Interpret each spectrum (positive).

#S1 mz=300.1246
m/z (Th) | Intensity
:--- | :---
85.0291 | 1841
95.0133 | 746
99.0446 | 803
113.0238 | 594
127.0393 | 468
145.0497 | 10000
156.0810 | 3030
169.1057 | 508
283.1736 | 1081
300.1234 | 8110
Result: Small ions: 156.0810 C11H10N+, 113.0238 C5H5O3+, 99.0446 C5H7O2+, 95.0133 C5H3O2+, 85.0291 C4H5O2+. Tentative formulas, best first: C17H18NO4+ 0.37. It comes off at 3.4 min.

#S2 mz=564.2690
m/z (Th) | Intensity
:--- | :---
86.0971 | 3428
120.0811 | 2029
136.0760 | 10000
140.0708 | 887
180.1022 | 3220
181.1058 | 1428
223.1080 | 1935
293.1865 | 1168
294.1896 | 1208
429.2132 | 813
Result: Small ions: 140.0708 C7H10NO2+, 136.0760 C8H10NO+, 120.0811 C8H10N+, 86.0971 C5H12N+. It comes off at 3.6 min.

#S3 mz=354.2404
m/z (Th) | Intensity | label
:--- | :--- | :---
84.0815 | 4792 | C5H10N+
86.0971 | 2847 | C5H12N+
96.0814 | 2510 | C6H10N+
98.0970 | 2386 | C6H12N+
124.0760 | 3228 | C7H10NO+
167.1545 | 4985 | C10H19N2+
195.1494 | 6206 | C11H19N2O+
223.1443 | 5518 | C12H19N2O2+
337.2128 | 2798 | C18H29N2O4+
354.2405 | 10000 | C18H32N3O4+ precursor
Result: Ion formula probably C18H32N3O4+. (p = 0.78). It comes off at 3.3 min.

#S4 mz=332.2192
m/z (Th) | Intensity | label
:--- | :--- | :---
86.0971 | 3254 | C5H12N+
87.0559 | 645 | C3H7N2O+
105.0663 | 233 | 
128.1073 | 686 | C7H14NO+
132.1022 | 470 | C6H14NO2+
159.1129 | 256 | 
173.1287 | 10000 | C8H17N2O2+
194.1178 | 232 | 
201.0777 | 345 | 
201.1236 | 1890 | C9H17N2O3+
Result: [M+H]+ of C15H29N3O5; a weak lead is Ser-Ile-Leu, CCC(C)C(NC(=O)C(N)CO)C(=O)NC(CC(C)C)C(=O)O or something close to it. Class: Carboxylic acids and derivatives. (p = 0.51). It comes off at 3.4 min.
Possible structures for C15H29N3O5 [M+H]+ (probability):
  Ser-Ile-Ile, CCC(C)C(NC(=O)C(NC(=O)C(N)CO)C(C)CC)C(=O)O (0.16)
  Ser-Ile-Leu, CCC(C)C(NC(=O)C(N)CO)C(=O)NC(CC(C)C)C(=O)O (0.10)
  Ser-Leu-Leu, CC(C)CC(NC(=O)C(CC(C)C)NC(=O)C(N)CO)C(=O)O (0.04)
  Ser-Leu-Ile, CCC(C)C(NC(=O)C(CC(C)C)NC(=O)C(N)CO)C(=O)O (0.04)
  none of these (0.66)

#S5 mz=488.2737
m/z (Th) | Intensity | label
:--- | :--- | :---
86.0971 | 10000 | C5H12N+
127.0505 | 1733 | C5H7N2O2+
143.1181 | 7036 | C7H15N2O+
145.0610 | 1770 | C5H9N2O3+
146.1178 | 7437 | C7H16NO2+
171.1130 | 2140 | C8H15N2O2+
203.1393 | 1583 | C9H19N2O3+
212.0919 | 2211 | C10H14NO4+
240.1346 | 3271 | C11H18N3O3+
318.1662 | 3823 | C13H24N3O6+
Result: Likely formula C21H37N5O8 ([M+H]+, ion C21H38N5O8+). A better scan would help confirm this. (p = 0.72). It comes off at 3.4 min.

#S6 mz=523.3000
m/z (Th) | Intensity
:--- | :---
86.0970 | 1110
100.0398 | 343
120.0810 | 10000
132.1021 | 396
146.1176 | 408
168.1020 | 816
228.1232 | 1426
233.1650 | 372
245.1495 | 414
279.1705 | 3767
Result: Small ions: 120.0810 C8H10N+, 86.0970 C5H12N+. Tentative formulas, best first: C27H43N2O8+ 0.11. It comes off at 3.5 min.

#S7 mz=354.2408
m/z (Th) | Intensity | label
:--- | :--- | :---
84.0815 | 10000 | C5H10N+
153.1388 | 7795 | C9H17N2+
158.1178 | 2187 | C8H16NO2+
167.1544 | 2170 | C10H19N2+
181.1337 | 5575 | C10H17N2O+
195.1493 | 4174 | C11H19N2O+
209.1287 | 7064 | C11H17N2O2+
223.1443 | 4023 | C12H19N2O2+
267.1256 | 4708 | 
354.2402 | 7840 | C18H32N3O4+ precursor
Result: Ion formula probably C18H32N3O4+. (p = 0.72). It comes off at 3.4 min.

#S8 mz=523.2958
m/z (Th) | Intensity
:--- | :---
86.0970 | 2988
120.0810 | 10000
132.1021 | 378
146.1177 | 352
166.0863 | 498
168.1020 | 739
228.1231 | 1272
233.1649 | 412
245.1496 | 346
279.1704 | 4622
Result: Small ions: 120.0810 C8H10N+, 86.0970 C5H12N+. It comes off at 3.5 min.

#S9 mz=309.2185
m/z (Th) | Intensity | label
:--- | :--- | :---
136.0759 | 1007 | C8H10NO+
150.1279 | 3274 | C10H16N+
164.1072 | 1710 | C10H14NO+
178.1228 | 883 | C11H16NO+
210.1128 | 1084 | C11H16NO3+
220.1699 | 9482 | C14H22NO+
263.2121 | 7129 | C16H27N2O+
266.1754 | 8960 | C15H24NO3+
277.1169 | 714 | 
309.2175 | 10000 | C17H29N2O3+ precursor
Result: Likely formula C17H28N2O3 ([M+H]+, ion C17H29N2O3+). (p = 0.81). It comes off at 3.7 min.

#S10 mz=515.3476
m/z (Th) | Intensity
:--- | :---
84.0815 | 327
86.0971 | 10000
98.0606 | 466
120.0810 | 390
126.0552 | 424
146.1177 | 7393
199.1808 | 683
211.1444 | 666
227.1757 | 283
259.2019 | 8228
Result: Small ions: 146.1177 C7H16NO2+, 86.0971 C5H12N+. Tentative formulas, best first: C30H47N2O5+ 0.32. It comes off at 3.6 min.

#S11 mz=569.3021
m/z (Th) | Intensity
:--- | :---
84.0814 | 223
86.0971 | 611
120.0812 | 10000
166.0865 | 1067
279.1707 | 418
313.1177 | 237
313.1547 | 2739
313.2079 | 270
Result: Small ions: 120.0812 C8H10N+, 86.0971 C5H12N+. Tentative formulas, best first: C35H41N2O5+ 0.28. It comes off at 3.7 min.

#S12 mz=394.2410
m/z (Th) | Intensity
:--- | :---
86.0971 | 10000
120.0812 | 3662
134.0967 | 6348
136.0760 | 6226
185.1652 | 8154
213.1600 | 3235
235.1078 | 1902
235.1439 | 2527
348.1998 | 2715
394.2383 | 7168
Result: Precursor loses C2H6O to 348.1998. Small ions: 136.0760 C8H10NO+, 134.0967 C9H12N+, 120.0812 C8H10N+, 86.0971 C5H12N+. It comes off at 3.4 min.

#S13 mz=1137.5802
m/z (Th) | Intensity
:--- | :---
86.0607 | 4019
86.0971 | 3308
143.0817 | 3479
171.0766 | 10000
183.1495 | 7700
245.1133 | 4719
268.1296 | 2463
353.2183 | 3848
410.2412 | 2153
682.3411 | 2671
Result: Small ions: 171.0766 C7H11N2O3+, 143.0817 C6H11N2O2+, 86.0971 C5H12N+, 86.0607 C4H8NO+. It comes off at 3.4 min.

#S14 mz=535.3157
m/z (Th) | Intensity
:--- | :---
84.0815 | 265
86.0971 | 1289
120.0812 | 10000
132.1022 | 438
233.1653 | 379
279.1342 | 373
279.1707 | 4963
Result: Small ions: 120.0812 C8H10N+, 86.0971 C5H12N+. It comes off at 3.6 min.

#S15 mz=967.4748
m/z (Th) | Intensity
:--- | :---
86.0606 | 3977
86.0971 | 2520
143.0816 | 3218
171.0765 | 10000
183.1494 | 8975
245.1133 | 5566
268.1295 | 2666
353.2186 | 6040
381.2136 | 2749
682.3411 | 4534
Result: Small ions: 171.0765 C7H11N2O3+, 143.0816 C6H11N2O2+, 86.0971 C5H12N+, 86.0606 C4H8NO+. It comes off at 3.1 min.

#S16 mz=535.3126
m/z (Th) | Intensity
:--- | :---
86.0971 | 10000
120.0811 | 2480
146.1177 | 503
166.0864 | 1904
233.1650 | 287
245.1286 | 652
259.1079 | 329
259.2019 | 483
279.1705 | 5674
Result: Small ions: 146.1177 C7H16NO2+, 120.0811 C8H10N+, 86.0971 C5H12N+. Tentative formulas, best first: C27H43N4O7+ 0.19. It comes off at 3.5 min.

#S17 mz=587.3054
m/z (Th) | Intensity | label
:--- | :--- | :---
86.0607 | 4043 | C4H8NO+
86.0970 | 3071 | C5H12N+
143.0817 | 2229 | C6H11N2O2+
146.1177 | 1996 | C7H16NO2+
171.0765 | 2126 | C7H11N2O3+
201.1235 | 2222 | C9H17N2O3+
261.1447 | 3918 | C11H21N2O5+
286.1040 | 2170 | C11H16N3O6+
318.1668 | 1077 | C13H24N3O6+
431.2141 | 10000 | C18H31N4O8+
Result: Likely formula C25H42N6O10 ([M+H]+, ion C25H43N6O10+). (p = 0.75). It comes off at 3.1 min.

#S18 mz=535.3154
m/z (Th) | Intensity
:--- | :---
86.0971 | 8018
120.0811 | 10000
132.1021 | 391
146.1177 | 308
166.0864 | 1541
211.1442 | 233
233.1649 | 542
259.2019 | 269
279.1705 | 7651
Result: Small ions: 120.0811 C8H10N+, 86.0971 C5H12N+. It comes off at 3.5 min.

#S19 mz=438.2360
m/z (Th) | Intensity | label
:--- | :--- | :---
86.0971 | 1561 | C5H12N+
120.0560 | 5303 | C6H6N3+
121.0400 | 5996 | C6H5N2O+
233.1401 | 2108 | C12H17N4O+
235.1557 | 1357 | C12H19N4O+
252.1346 | 4028 | C12H18N3O3+
279.1456 | 10000 | C13H19N4O3+
290.1139 | 2842 | C14H16N3O4+
293.1612 | 1927 | C14H21N4O3+
438.2353 | 6011 | C20H32N5O6+ precursor
Result: Likely formula C20H31N5O6 ([M+H]+, ion C20H32N5O6+). (p = 0.80). It comes off at 3.4 min.

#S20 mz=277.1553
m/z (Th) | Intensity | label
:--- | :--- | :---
86.0971 | 1389 | C5H12N+
120.0811 | 4202 | C8H10N+
130.0865 | 1074 | C6H12NO2+
136.0760 | 1851 | C8H10NO+
180.1021 | 7720 | C10H14NO2+
203.1181 | 2437 | C12H15N2O+
217.1336 | 623 | C13H17N2O+
231.1130 | 10000 | C13H15N2O2+
249.1235 | 865 | C13H17N2O3+
277.1549 | 9639 | C15H21N2O3+ precursor
Result: Ion formula probably C15H21N2O3+. (p = 0.68). It comes off at 3.2 min.

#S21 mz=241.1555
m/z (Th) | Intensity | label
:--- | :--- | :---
86.0971 | 10000 | C5H12N+
100.0762 | 1318 | C5H10NO+
114.0917 | 892 | C6H12NO+
128.0709 | 2517 | C6H10NO2+
130.0501 | 1017 | C5H8NO3+
181.0974 | 4712 | C9H13N2O2+
181.1336 | 3789 | C10H17N2O+
209.0924 | 3252 | 
209.1282 | 1439 | C11H17N2O2+
241.1547 | 8516 | C12H21N2O3+ precursor
Result: Likely formula C12H20N2O3 ([M+H]+, ion C12H21N2O3+). A better scan would help confirm this. (p = 0.73). It comes off at 3.6 min.
Possible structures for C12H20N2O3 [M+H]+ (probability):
  Gallaecimonamide B, COC12CCCN1C(=O)C(CC(C)C)NC2=O (0.17)
  Methylcordysinin A, COC1CCC2C(=O)NC(CC(C)C)C(=O)N12 (0.10)
  none of these (0.73)

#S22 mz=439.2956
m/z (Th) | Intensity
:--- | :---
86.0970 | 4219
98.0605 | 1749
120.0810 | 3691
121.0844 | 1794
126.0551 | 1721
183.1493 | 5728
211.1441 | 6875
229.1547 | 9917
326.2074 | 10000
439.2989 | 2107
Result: Small ions: 126.0551 C6H8NO2+, 120.0810 C8H10N+, 98.0605 C5H8NO+, 86.0970 C5H12N+. It comes off at 3.2 min.

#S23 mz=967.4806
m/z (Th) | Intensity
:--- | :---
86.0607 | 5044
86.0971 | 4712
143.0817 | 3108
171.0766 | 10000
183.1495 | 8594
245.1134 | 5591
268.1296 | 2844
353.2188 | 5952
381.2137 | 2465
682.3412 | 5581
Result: Small ions: 171.0766 C7H11N2O3+, 143.0817 C6H11N2O2+, 86.0971 C5H12N+, 86.0607 C4H8NO+. It comes off at 3.2 min.

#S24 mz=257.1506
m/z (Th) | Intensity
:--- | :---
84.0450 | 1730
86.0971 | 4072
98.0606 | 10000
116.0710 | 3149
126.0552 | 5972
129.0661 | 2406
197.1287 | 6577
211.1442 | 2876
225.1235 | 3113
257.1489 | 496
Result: Precursor loses CH4O to 225.1235, CH2O2 to 211.1442, C2H4O2 to 197.1287. Tentative formulas, best first: C12H21N2O4+ 0.83. The first would be C12H20N2O4 as [M+H]+. If C12H21N2O4+: fragment formulas: 225.1235 C11H17N2O3+, 211.1442 C11H19N2O2+, 197.1287 C10H17N2O2+, 129.0661 C5H9N2O2+, 126.0552 C6H8NO2+, 116.0710 C5H10NO2+, 98.0606 C5H8NO+, 86.0971 C5H12N+, 84.0450 C4H6NO+. It comes off at 3.4 min.

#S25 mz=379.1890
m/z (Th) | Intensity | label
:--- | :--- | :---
86.0970 | 2316 | C5H12N+
132.1021 | 410 | C6H14NO2+
184.0759 | 432 | C12H10NO+
185.0599 | 1506 | C12H9O2+
202.0863 | 762 | C12H12NO2+
287.1755 | 3005 | C17H23N2O2+
316.1547 | 501 | C18H22NO4+
333.1811 | 10000 | C18H25N2O4+
361.1768 | 370 | 
379.1858 | 1958 | C19H27N2O6+ precursor
Result: Likely formula C19H26N2O6 ([M+H]+, ion C19H27N2O6+). (p = 0.77). It comes off at 3.2 min.

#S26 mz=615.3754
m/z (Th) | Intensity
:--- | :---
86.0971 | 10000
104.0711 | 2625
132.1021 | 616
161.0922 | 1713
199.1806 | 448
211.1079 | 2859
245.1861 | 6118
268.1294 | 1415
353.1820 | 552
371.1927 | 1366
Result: Small ions: 161.0922 C6H13N2O3+, 132.1021 C6H14NO2+, 104.0711 C4H10NO2+, 86.0971 C5H12N+. Tentative formulas, best first: C33H51N4O7+ 0.12. It comes off at 3.2 min.

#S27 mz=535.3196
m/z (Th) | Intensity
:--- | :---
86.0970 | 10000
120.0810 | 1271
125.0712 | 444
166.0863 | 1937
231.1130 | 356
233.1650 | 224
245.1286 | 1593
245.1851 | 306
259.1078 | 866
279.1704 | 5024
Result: Small ions: 120.0810 C8H10N+, 86.0970 C5H12N+. Tentative formulas, best first: C29H47N2O5S+ 0.17. It comes off at 3.5 min.

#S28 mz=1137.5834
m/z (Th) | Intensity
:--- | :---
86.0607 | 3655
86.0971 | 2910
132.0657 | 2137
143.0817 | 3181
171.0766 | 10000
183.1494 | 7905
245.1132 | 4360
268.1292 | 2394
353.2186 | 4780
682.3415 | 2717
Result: Small ions: 171.0766 C7H11N2O3+, 143.0817 C6H11N2O2+, 132.0657 C5H10NO3+, 86.0971 C5H12N+, 86.0607 C4H8NO+. It comes off at 3.3 min.

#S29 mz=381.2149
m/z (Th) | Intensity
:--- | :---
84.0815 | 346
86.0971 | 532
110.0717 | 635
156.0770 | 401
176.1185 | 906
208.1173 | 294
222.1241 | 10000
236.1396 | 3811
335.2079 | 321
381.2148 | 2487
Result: Small ions: 86.0971 C5H12N+. Tentative formulas, best first: C18H29N4O5+ 0.16. It comes off at 3.7 min.

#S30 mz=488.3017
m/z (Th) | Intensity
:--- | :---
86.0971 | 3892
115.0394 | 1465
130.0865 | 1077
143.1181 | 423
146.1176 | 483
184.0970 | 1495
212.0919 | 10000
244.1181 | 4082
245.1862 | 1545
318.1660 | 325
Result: Small ions: 130.0865 C6H12NO2+, 115.0394 C5H7O3+, 86.0971 C5H12N+. It comes off at 3.3 min.

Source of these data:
Sample origin: Alteromonas
Instrument: Q Exactive
Preparation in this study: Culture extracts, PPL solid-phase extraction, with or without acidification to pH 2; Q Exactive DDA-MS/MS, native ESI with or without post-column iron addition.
Extract: PPL SPE, acidified to pH 2
Medium: iron-supplemented medium
Genotype: wild type
Study: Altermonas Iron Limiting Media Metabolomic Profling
